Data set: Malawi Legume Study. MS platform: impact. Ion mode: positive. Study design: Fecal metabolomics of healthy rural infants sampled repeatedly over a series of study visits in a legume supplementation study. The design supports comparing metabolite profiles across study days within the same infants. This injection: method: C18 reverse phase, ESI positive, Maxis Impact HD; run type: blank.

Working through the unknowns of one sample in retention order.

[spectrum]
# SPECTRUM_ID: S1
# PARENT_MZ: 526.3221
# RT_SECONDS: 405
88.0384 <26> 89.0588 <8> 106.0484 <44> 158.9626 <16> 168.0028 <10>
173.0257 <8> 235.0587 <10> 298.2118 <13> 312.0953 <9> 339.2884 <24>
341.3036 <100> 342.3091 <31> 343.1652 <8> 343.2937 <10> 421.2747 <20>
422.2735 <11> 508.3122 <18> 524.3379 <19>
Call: Losses from the precursor: H2O to 508.3122. Low-mass fragments fit 89.0588 C4H9O2+, 88.0384 C3H6NO2+. No formula scored well. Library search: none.

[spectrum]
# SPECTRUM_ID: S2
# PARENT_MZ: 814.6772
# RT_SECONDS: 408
74.8904 <3> 184.0734 <100>(C5H15NO4P+) 186.0702 <3> 266.2874 <3> 283.0292 <3>
292.1042 <4> 337.1105 <4> 551.5305 <6> 552.5356 <6> 553.5372 <7>
627.2566 <3> 634.6293 <3> 648.8224 <3> 747.9500 <6> 811.6664 <11>
812.6713 <6>
Call: Tentative composition C46H93N3O6P+.

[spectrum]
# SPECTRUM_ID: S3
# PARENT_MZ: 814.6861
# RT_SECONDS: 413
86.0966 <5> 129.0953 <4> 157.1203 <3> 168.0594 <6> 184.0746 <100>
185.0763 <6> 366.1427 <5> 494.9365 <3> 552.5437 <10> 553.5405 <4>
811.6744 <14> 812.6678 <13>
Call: Likely the lipid SM 42:2;O2 (C47H93N2O6P, [M+H]+). What was isolated is the M+1 isotope of that ion.

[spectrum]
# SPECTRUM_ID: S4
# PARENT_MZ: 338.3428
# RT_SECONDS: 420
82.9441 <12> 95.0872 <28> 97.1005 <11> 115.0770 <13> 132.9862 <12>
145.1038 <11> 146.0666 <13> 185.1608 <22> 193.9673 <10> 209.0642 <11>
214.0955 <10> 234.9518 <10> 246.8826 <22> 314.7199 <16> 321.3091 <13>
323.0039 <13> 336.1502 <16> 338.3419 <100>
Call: Ion formula C22H44NO+; adduct and structure open. This scan alone may not settle the call.

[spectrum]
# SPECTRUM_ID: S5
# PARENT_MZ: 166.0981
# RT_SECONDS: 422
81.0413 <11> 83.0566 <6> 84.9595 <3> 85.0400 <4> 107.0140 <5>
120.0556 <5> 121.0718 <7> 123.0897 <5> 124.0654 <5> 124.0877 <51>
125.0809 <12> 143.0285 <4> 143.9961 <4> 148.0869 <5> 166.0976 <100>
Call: Tentative composition C8H12N3O+. This scan alone may not settle the call.

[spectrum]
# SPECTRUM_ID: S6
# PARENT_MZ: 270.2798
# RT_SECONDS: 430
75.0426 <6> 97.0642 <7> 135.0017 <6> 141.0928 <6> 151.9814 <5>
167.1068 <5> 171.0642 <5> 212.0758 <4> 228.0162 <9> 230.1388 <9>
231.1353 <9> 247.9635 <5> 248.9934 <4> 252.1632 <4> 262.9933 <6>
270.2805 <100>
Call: Tentative composition C17H36NO+. This scan alone may not settle the call.

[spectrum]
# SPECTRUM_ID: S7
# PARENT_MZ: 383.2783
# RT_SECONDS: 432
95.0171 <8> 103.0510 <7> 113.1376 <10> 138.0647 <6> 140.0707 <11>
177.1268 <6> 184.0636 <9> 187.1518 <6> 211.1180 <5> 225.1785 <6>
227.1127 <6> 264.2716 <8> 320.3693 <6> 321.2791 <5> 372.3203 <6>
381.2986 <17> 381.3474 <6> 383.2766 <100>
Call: Tentative composition C22H39O5+. This scan alone may not settle the call.

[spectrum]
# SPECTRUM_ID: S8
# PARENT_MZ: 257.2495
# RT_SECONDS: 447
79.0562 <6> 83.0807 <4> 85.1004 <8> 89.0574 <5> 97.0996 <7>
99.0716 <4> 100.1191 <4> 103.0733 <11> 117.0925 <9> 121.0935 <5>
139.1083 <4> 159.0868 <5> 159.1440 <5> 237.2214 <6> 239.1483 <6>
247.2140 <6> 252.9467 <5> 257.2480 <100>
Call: Ion formula C16H33O2+; adduct and structure open. This scan alone may not settle the call.

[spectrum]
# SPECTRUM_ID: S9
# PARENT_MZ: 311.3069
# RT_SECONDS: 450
92.0575 <4> 179.1043 <3> 182.0783 <4> 213.0816 <5> 217.1576 <4>
255.1293 <6> 270.2083 <3> 270.2802 <100>(C17H36NO+ (loss of C2H3N)) 271.2811 <35> 309.3279 <5>
Call: Tentative composition C19H39N2O+. This scan alone may not settle the call.

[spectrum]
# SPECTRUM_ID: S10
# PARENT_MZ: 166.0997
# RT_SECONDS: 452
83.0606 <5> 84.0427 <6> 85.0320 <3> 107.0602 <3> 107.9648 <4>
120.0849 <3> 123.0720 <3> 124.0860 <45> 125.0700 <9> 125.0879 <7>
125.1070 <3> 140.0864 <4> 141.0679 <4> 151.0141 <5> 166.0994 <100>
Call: Low-mass fragments fit 83.0606 C4H7N2+. No formula scored well. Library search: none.

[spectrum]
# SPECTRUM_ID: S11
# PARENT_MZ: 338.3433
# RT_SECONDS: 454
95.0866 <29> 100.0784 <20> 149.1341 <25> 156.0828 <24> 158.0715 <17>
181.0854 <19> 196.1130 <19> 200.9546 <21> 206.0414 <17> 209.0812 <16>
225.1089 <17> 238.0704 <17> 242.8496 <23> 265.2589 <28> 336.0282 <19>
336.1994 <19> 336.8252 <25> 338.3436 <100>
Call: Ion formula C22H44NO+; adduct and structure open. This scan alone may not settle the call.

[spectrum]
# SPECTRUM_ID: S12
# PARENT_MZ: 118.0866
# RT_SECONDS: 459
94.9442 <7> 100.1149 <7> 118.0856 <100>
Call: Tentative composition C5H12NO2+. This scan alone may not settle the call.

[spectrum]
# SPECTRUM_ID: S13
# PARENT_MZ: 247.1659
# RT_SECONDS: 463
107.0619 <5> 124.0862 <100>(C6H10N3+ (loss of C6H9N3)) 125.0907 <9> 153.0971 <7> 165.1236 <9>
189.1219 <11> 191.0787 <8> 205.1213 <6>(C9H13N6+ (loss of C3H6)) 206.1241 <8> 207.9758 <5>
208.1823 <5> 212.1484 <15> 220.1179 <7> 221.1513 <9>(C10H17N6+ (loss of C2H2)) 245.0650 <5>
Call: Tentative composition C12H19N6+. This scan alone may not settle the call.

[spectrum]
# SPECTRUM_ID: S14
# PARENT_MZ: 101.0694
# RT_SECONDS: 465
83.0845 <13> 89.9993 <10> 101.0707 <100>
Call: Tentative composition C4H9N2O+.

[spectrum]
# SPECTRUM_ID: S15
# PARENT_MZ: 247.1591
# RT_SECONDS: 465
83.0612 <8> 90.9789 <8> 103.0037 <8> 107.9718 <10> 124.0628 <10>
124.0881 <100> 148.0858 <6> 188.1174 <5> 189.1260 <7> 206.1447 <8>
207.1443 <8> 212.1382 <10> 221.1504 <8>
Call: Low-mass fragments fit 83.0612 C4H7N2+. No formula scored well. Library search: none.
